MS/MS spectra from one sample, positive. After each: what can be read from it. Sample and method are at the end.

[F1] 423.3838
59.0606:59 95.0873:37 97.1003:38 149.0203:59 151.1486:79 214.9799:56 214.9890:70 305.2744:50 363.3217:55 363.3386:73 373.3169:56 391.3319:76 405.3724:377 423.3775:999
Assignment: Formula candidates: C27H51O3+, score 0.78. Assuming C27H51O3+: assigned ions: 405.3724 C27H49O2+, 151.1486 C11H19+, 97.1003 C7H13+. Precursor loses H2O to 405.3724. Eluted at 233 s.

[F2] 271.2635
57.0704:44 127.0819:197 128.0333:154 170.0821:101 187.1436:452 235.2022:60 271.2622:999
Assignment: Best ion formula, uncertain: C17H35O2+. Eluted at 192 s.

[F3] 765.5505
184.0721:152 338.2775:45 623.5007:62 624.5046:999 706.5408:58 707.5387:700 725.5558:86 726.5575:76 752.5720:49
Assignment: Best ion formula, uncertain: C40H79NO10P+. What was isolated is the M+1 isotope of that ion. Eluted at 361 s.

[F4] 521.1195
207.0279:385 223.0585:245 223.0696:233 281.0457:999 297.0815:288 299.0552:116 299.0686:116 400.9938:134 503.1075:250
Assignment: Reads as siloxane background ion. Eluted at 277 s.

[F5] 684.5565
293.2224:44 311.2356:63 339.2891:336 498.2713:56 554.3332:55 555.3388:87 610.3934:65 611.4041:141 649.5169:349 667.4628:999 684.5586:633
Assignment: Ion formula C43H74NO5+; adduct and structure open. This scan alone may not settle the call. Eluted at 453 s.

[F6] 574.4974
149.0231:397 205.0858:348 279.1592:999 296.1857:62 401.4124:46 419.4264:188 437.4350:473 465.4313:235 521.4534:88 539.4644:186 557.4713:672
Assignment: Formula candidates: C35H64N3O3+, score 0.33. Precursor loses NH3 to 557.4713. Eluted at 254 s.

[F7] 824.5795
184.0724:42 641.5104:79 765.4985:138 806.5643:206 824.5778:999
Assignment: A weak lead: PC 38:5;O, C46H82NO9P, [M+H]+. Eluted at 309 s.
Assigned peaks: 824.5778 precursor; 806.5643 C46H81NO8P+ (H2O lost); 184.0724 C5H15NO4P+

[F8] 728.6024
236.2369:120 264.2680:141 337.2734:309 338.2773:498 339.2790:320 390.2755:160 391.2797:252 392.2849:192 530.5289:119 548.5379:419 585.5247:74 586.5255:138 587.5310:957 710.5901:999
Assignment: Likely formula C42H81NO8 ([M+H]+, ion C42H82NO8+). Likely class: Sphingolipids. Eluted at 409 s.
Assigned peaks: 710.5901 C42H80NO7+ (H2O lost); 585.5247 C39H69O3+; 548.5379 C36H70NO2+; 530.5289 C36H68NO+; 390.2755 C24H38O4+•; 337.2734 C21H37O3+; 264.2680 C18H34N+; 236.2369 C16H30N+

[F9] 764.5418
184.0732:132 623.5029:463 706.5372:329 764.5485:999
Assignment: Likely the lipid PS 34:0 (C40H78NO10P, [M+H]+). Eluted at 364 s.
Assigned peaks: 764.5485 precursor; 706.5372 C38H77NO8P+ (C2H2O2 lost); 623.5029 C34H72O7P+; 184.0732 C5H15NO4P+

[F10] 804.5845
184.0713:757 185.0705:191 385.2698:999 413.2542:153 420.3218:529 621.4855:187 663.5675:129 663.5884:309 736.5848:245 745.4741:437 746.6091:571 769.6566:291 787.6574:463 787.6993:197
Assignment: Ion formula C47H83NO7P+; adduct and structure open. Eluted at 466 s.

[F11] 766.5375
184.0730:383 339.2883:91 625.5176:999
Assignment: Ion formula C43H77NO8P+; adduct and structure open. Eluted at 390 s.

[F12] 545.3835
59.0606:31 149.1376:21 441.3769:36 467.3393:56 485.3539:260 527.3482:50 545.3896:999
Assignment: Precursor loses C6H6 to 467.3393. Fragments with one fitting formula: 59.0606 C2H7N2+. Eluted at 298 s.

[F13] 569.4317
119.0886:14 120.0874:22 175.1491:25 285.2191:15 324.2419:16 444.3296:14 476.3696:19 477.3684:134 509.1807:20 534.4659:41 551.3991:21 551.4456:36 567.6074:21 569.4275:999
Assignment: Unassigned. Eluted at 272 s.

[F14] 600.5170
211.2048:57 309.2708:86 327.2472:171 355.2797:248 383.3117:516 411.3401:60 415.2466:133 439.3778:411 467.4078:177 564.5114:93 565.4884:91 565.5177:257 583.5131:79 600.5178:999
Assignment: Ion formula C35H70NO6+; adduct and structure open. Eluted at 465 s.

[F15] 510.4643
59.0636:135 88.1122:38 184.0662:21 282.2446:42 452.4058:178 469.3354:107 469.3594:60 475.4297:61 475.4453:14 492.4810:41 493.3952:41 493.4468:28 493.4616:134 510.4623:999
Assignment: Precursor loses H2O + NH3 to 475.4297. Fragments with one fitting formula: 88.1122 C5H14N+. Eluted at 335 s.

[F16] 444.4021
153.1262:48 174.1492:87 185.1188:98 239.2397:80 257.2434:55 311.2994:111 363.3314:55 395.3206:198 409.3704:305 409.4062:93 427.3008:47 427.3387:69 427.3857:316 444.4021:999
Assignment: Not annotated. Eluted at 261 s.

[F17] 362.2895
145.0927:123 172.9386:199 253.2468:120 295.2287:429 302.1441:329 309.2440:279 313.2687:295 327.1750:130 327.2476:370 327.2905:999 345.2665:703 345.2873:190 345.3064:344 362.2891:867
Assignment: Best ion formula, uncertain: C19H40NO5+. Eluted at 210 s.

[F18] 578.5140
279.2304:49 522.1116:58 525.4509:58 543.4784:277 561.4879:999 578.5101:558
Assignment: Likely formula C36H64O4 ([M+NH4]+, ion C36H68NO4+). Likely class: Fatty Acyls. Eluted at 277 s.
Candidates for C36H64O4 [M+NH4]+, with the chance of each: CCCCCCC1C=CC(CCCCCCCC(=O)O)C(C=CCCCCCCCC(=O)O)C1CCCCCC, p=0.30; CCCCCC=CCC1C(CCCCCC)C=CC(CCCCCCCC(=O)O)C1CCCCCCCC(=O)O, p=0.13; CCCCCC1C=CC(CCCCCCCCC(=O)O)C(C=CCCCCCCCCC(=O)O)C1CCCCC, p=0.09; not listed, p=0.48
Assigned peaks: 578.5101 precursor; 561.4879 C36H65O4+ (NH3 lost); 543.4784 C36H63O3+ (H2O + NH3 lost); 279.2304 C18H31O2+

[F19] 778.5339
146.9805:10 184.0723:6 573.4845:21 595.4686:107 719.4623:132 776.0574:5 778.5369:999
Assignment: Best ion formula, uncertain: C42H78NNaO8P+. Eluted at 348 s.
Assigned peaks: 778.5369 precursor; 719.4623 C39H69NaO8P+ (C3H9N lost)

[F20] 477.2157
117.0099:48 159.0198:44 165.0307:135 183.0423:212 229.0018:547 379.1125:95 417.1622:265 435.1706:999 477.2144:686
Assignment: Best ion formula, uncertain: C22H39O7P2+. Eluted at 233 s.
Assigned peaks: 477.2144 precursor; 435.1706 C19H33O7P2+ (C3H6 lost); 229.0018 C5H11O6P2+; 165.0307 C5H10O4P+; 159.0198 C6H8O3P+

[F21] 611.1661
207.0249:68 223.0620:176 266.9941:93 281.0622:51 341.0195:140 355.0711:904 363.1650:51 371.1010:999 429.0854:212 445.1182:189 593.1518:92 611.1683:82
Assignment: Reads as siloxane background ion. Eluted at 234 s.

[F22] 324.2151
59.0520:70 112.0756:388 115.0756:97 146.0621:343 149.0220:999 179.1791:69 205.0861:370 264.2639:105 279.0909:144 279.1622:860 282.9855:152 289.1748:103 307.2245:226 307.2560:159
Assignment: Best ion formula, uncertain: C18H30NO4+. This scan alone may not settle the call. Eluted at 202 s.

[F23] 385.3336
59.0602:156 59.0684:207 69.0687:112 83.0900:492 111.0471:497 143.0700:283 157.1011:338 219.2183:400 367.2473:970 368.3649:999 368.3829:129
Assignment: Fragments with one fitting formula: 157.1011 C12H13+, 59.0602 C2H7N2+. Eluted at 302 s.

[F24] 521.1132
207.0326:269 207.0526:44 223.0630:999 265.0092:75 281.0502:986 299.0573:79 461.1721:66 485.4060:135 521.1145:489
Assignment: Reads as siloxane background ion. Eluted at 262 s.

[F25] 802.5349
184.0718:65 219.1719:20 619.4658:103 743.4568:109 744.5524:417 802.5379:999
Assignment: Best ion formula, uncertain: C46H77NO8P+. Eluted at 362 s.

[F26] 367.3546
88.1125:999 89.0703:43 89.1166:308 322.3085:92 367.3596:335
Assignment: Best ion formula, uncertain: C24H47O2+. Eluted at 259 s.

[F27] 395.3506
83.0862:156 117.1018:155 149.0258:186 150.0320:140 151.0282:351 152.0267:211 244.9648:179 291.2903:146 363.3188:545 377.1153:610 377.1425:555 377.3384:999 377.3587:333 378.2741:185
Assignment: Fragments with one fitting formula: 117.1018 C5H13N2O+, 83.0862 C6H11+. Eluted at 210 s.

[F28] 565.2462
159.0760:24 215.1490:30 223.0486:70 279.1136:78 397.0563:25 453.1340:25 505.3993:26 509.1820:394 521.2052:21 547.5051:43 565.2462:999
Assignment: Precursor loses C4H8 to 509.1820. Fragments with one fitting formula: 159.0760 C6H11N2O3+. Eluted at 208 s.

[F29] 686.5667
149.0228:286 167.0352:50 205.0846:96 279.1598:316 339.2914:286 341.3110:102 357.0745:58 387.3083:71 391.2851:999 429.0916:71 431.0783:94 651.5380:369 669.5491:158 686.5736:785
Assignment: Best ion formula, uncertain: C43H76NO5+. Likely class: Glycerolipids. Eluted at 473 s.
Assigned peaks: 686.5736 precursor; 669.5491 C43H73O5+ (NH3 lost); 651.5380 C43H71O4+ (H2O + NH3 lost); 391.2851 C24H39O4+; 387.3083 C22H43O5+; 279.1598 C16H23O4+; 205.0846 C12H13O3+; 149.0228 C8H5O3+

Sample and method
Run type: pooled QC
Method: positive mode
Title: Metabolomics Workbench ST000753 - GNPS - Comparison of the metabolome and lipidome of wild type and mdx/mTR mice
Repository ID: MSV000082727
